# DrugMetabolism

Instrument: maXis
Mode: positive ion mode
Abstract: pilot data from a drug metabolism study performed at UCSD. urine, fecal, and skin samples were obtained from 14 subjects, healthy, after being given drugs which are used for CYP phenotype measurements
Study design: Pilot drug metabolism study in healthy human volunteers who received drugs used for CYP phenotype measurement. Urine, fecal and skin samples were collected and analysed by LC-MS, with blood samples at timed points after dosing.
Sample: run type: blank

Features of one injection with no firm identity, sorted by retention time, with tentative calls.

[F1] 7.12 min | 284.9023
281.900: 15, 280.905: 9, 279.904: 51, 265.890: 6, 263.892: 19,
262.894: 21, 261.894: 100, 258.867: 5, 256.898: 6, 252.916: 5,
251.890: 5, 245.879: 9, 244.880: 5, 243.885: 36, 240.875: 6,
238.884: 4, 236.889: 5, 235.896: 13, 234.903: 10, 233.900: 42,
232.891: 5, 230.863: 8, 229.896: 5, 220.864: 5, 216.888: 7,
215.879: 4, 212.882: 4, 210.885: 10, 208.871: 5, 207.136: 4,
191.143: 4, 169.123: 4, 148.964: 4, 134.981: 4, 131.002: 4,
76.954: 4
Likely inorganic or metal-containing ion. (p = 0.80)

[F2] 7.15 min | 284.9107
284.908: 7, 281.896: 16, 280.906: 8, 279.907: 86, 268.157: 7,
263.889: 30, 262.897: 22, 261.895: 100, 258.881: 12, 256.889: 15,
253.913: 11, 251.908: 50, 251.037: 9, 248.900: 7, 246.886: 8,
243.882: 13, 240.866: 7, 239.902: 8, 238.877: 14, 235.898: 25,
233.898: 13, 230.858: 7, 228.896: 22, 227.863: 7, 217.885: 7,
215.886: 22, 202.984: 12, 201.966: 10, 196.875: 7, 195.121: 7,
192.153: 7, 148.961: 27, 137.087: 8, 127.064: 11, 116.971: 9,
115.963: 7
Likely inorganic or metal-containing ion. (p = 0.80)

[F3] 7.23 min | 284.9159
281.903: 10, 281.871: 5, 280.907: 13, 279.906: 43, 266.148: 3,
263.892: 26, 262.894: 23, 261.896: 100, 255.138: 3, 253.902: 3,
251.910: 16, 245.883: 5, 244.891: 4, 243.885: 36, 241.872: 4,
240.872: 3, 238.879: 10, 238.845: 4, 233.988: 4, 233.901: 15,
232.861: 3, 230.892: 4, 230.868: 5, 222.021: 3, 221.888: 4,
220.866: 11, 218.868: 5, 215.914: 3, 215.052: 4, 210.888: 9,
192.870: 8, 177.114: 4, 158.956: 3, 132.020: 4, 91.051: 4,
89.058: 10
Likely inorganic or metal-containing ion. (p = 0.80)

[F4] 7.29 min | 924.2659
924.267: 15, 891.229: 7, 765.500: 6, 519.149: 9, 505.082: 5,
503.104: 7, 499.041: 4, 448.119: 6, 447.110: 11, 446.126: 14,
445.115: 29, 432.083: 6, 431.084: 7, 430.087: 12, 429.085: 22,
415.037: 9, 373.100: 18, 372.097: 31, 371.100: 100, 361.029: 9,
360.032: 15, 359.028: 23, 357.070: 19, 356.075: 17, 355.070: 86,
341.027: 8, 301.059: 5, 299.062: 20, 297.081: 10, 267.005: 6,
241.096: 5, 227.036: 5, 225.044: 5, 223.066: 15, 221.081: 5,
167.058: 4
Likely siloxane background ion. A better scan would help confirm this. (p = 0.93)

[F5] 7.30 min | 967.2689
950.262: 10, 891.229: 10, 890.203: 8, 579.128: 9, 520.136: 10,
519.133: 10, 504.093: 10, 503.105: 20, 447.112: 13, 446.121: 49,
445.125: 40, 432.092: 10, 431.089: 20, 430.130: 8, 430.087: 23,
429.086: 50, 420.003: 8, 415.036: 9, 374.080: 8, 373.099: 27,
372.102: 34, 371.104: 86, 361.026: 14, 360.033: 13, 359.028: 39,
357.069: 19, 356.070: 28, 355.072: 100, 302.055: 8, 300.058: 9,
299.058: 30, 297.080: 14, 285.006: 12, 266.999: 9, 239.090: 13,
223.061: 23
Likely siloxane background ion. A better scan would help confirm this. (p = 0.93)

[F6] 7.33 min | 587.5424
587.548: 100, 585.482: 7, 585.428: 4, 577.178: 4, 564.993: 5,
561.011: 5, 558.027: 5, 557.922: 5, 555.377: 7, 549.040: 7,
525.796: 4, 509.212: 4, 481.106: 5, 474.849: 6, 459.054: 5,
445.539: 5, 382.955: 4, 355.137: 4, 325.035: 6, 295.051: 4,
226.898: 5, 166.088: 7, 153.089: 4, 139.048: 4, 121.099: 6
Ion formula C36H72N2NaO2+; adduct and structure open. This ion alone may not settle the call.

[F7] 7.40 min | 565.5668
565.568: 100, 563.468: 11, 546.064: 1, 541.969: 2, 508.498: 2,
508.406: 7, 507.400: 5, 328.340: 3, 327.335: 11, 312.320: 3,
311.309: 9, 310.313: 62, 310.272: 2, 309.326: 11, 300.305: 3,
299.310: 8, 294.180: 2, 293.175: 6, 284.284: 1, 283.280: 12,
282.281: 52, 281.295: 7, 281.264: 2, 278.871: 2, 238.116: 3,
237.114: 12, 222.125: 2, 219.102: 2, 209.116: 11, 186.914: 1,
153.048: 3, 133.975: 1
Tentative composition C36H73N2O2+.

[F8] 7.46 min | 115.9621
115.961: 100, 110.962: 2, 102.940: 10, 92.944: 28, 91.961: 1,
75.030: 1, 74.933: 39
Likely inorganic or metal-containing ion. A better scan would help confirm this. (p = 0.74)

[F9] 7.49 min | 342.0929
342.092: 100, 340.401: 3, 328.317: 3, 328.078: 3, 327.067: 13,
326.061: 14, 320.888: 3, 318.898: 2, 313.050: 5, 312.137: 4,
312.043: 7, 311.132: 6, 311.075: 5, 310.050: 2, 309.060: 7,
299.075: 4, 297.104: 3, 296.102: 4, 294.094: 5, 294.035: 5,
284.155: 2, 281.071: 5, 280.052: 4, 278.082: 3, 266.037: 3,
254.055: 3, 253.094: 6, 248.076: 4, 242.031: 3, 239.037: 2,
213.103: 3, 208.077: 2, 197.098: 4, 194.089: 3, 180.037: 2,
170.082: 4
Tentative formulas, best first: C13H16N3O8+ (77% of fragment height).

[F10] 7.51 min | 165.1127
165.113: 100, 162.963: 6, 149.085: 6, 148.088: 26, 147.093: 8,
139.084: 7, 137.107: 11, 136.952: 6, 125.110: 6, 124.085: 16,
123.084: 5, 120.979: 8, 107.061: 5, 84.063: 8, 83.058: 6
Ion formula C8H13N4+; adduct and structure open. A better scan would help confirm this.

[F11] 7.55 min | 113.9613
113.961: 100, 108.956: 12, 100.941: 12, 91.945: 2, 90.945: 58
Likely inorganic or metal-containing ion. (p = 0.80)

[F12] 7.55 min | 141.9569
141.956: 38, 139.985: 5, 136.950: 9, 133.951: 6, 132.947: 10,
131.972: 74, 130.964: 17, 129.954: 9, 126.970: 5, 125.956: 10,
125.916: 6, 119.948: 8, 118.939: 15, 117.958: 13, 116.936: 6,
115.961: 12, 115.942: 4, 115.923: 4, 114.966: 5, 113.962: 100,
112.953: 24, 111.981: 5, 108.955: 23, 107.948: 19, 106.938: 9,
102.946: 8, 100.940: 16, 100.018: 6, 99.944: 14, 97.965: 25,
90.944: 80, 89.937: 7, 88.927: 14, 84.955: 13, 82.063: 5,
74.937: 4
Likely inorganic or metal-containing ion. (p = 0.80)
